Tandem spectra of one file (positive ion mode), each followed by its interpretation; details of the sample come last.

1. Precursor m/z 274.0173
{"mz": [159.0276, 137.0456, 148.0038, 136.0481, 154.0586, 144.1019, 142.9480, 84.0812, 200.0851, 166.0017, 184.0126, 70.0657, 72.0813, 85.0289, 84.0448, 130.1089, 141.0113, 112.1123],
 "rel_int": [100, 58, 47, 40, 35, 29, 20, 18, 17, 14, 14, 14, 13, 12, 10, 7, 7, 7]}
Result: By mass alone: 72.0813 C4H10N+, 70.0657 C4H8N+. No formula scored well. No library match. Elutes at 0.3 min.

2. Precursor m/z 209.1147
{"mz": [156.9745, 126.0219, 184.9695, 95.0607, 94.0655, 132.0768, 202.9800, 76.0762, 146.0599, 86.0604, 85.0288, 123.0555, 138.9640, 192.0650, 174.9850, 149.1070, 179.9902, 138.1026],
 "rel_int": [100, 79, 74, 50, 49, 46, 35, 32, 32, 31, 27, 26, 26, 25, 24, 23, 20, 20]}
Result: By mass alone: 149.1070 C9H13N2+, 138.1026 C7H12N3+, 86.0604 C4H8NO+, 85.0288 C4H5O2+, 76.0762 C3H10NO+. No formula scored well. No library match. Elutes at 0.3 min.

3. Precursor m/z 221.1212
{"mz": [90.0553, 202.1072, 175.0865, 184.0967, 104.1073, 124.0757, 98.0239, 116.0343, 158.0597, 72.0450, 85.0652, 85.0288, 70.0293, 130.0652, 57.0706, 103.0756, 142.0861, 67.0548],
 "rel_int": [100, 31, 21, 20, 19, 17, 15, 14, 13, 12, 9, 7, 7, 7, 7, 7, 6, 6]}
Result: [M+H]+ of C9H17NO5, probably pantothenic acid, CC(C)(CO)C(O)C(=O)NCCC(=O)O. The selected precursor is its M+1 isotope peak. Elutes at 0.5 min.

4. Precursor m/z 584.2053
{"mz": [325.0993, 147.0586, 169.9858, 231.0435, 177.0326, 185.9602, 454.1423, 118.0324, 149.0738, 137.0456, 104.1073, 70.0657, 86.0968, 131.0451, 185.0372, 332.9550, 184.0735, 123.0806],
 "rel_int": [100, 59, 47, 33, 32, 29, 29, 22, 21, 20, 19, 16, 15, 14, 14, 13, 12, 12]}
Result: Ion C21H38N5O10S2+, likely [M+H]+ of C21H37N5O10S2; structure open. Elutes at 0.5 min.
Ranked candidates for C21H37N5O10S2 [M+H]+: CC(C)(CO)C(O)C(=O)NCCC(=O)NCCSSCC(NC(=O)CCC(N)C(=O)O)C(=O)NCC(=O)O (in silico), p=23% | none of these, p=77%
Peak formulas, by exact mass: 70.0657 C4H8N+ | 86.0968 C5H12N+ | 104.1073 C5H14NO+ | 118.0324 C4H8NOS+ | 123.0806 C8H11O+ | 131.0451 C4H7N2O3+ | 147.0586 C5H11N2OS+ | 149.0738 C5H13N2OS+ | 184.0735 C9H12O4+• | 185.0372 C5H7N5OS+• | 185.9602 C4N3O4S+

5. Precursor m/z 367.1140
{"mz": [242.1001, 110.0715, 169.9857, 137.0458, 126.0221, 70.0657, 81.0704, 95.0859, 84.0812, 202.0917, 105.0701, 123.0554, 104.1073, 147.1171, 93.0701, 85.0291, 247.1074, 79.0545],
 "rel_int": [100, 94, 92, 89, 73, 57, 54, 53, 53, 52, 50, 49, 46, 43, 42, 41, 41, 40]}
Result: By mass alone: 147.1171 C11H15+, 110.0715 C5H8N3+, 105.0701 C8H9+, 104.1073 C5H14NO+, 95.0859 C7H11+, 93.0701 C7H9+, 85.0291 C4H5O2+, 84.0812 C5H10N+, 81.0704 C6H9+, 79.0545 C6H7+, 70.0657 C4H8N+. Commonly read as 110.0715 (histidine immonium), 104.1073 (choline), 84.0812 (lysine or pipecolate immonium), though other structures fit. No formula scored well. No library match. Elutes at 0.6 min.

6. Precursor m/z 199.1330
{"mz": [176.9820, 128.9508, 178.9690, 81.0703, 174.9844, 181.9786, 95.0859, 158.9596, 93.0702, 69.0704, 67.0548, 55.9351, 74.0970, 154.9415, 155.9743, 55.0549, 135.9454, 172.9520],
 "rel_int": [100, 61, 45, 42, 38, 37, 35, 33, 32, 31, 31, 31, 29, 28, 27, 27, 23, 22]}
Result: By mass alone: 95.0859 C7H11+, 93.0702 C7H9+, 81.0703 C6H9+, 74.0970 C4H12N+, 69.0704 C5H9+, 67.0548 C5H7+, 55.0549 C4H7+. No formula scored well. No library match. Elutes at 1.2 min.

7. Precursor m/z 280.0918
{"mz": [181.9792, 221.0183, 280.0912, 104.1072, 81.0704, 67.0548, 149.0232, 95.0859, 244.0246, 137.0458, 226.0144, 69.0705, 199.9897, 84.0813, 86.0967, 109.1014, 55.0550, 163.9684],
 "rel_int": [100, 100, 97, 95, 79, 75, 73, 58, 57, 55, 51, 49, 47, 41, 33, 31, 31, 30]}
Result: The ion is C8H20NNaO6P+. Another ion of the same compound would help confirm this. Elutes at 1.4 min.
Peak formulas, by exact mass: 55.0550 C4H7+ | 67.0548 C5H7+ | 69.0705 C5H9+ | 81.0704 C6H9+ (C2H11NNaO6P lost) | 84.0813 C5H10N+ (C3H10NaO6P lost) | 86.0967 C5H12N+ (C3H8NaO6P lost) | 95.0859 C7H11+ (CH9NNaO6P lost) | 104.1072 C5H14NO+ (C3H6NaO5P lost) | 109.1014 C8H13+ (H7NNaO6P lost) | 221.0183 C5H11NaO6P+ (C3H9N lost) | 280.0912 precursor

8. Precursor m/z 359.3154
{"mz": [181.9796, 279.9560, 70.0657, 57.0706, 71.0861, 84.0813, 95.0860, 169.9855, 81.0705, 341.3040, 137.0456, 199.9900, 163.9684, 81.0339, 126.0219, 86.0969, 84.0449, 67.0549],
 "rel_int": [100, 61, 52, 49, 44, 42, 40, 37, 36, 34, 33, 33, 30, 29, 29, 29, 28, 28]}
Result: By mass alone: 95.0860 C7H11+, 86.0969 C5H12N+, 84.0813 C5H10N+, 84.0449 C4H6NO+, 81.0705 C6H9+, 81.0339 C5H5O+, 71.0861 C5H11+, 70.0657 C4H8N+, 67.0549 C5H7+, 57.0706 C4H9+. Commonly read as 86.0969 (leucine or isoleucine immonium), 84.0813 (lysine or pipecolate immonium), 84.0449 (glutamate or glutamine fragment), though other structures fit. No formula scored well. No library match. Elutes at 1.4 min.

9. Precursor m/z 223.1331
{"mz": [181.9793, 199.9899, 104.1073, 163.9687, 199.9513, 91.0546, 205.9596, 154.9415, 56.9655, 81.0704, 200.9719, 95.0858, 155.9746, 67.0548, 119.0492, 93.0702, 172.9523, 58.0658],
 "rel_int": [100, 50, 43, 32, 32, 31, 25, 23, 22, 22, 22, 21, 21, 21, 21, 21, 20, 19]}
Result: Best ion formula, uncertain: C13H19O3+. The call may need more than this one scan. Much of the strong signal is not assigned to this ion. Elutes at 1.4 min.

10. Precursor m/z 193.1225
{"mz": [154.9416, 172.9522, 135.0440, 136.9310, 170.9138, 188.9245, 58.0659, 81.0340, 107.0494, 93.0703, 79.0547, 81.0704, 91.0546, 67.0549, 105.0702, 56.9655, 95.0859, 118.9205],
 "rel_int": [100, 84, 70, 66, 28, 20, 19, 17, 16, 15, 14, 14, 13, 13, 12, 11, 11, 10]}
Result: The ion is C12H17O2+. Another ion of the same compound would help confirm this. Much of the strong signal is not assigned to this ion. Elutes at 1.7 min.

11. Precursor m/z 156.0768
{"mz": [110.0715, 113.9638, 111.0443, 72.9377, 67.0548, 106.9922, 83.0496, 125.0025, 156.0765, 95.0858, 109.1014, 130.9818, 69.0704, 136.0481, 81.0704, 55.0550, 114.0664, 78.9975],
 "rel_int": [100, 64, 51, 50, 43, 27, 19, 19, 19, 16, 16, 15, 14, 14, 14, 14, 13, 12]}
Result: C6H9N3O2, seen as [M+H]+; assigned to histidine, NC(Cc1c[nH]cn1)C(=O)O. Elutes at 1.8 min.

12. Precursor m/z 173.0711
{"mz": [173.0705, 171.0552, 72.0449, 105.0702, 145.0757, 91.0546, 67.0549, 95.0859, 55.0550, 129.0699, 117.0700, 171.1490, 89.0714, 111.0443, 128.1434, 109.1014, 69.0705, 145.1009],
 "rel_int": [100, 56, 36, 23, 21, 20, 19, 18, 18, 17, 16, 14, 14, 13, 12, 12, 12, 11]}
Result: Best ion formula, uncertain: C10H9N2O+. The call may need more than this one scan. Elutes at 2.3 min.

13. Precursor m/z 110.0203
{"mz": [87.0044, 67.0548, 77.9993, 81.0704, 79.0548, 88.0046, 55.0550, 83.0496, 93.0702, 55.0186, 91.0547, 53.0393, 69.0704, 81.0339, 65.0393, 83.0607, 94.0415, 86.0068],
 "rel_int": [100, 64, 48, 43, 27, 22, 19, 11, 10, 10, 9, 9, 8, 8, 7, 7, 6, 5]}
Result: By mass alone: 65.0393 C5H5+, 55.0186 C3H3O+. No formula scored well. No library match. Elutes at 2.3 min.

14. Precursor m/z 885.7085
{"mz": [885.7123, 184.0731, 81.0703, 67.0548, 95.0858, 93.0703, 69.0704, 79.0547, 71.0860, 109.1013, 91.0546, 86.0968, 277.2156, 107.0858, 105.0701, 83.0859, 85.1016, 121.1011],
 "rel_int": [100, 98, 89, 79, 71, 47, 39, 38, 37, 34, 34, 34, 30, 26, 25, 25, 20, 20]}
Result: By mass alone: 121.1011 C9H13+, 109.1013 C8H13+, 107.0858 C8H11+, 105.0701 C8H9+, 95.0858 C7H11+, 93.0703 C7H9+, 91.0546 C7H7+, 86.0968 C5H12N+, 85.1016 C6H13+, 83.0859 C6H11+, 81.0703 C6H9+, 79.0547 C6H7+, 71.0860 C5H11+, 69.0704 C5H9+, 67.0548 C5H7+. Commonly read as 91.0546 (benzyl or tropylium), though other structures fit. No formula scored well. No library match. Elutes at 5.5 min.

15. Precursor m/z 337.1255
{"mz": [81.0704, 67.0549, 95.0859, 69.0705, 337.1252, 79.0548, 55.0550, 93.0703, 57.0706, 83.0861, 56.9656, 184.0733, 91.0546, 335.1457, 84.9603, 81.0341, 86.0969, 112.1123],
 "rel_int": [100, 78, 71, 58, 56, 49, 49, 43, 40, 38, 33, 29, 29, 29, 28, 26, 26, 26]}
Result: By mass alone: 112.1123 C7H14N+, 95.0859 C7H11+, 93.0703 C7H9+, 91.0546 C7H7+, 86.0969 C5H12N+, 83.0861 C6H11+, 81.0704 C6H9+, 81.0341 C5H5O+, 79.0548 C6H7+, 69.0705 C5H9+, 67.0549 C5H7+, 57.0706 C4H9+, 55.0550 C4H7+. Commonly read as 91.0546 (benzyl or tropylium), though other structures fit. No formula scored well. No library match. Elutes at 5.9 min.

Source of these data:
Organism: Mus musculus
Mass spectrometer: Q Exactive
This injection: material: heart slices; extract: dichloromethane-methanol (3:1); method: C8 column, positive mode, Q Exactive
Study: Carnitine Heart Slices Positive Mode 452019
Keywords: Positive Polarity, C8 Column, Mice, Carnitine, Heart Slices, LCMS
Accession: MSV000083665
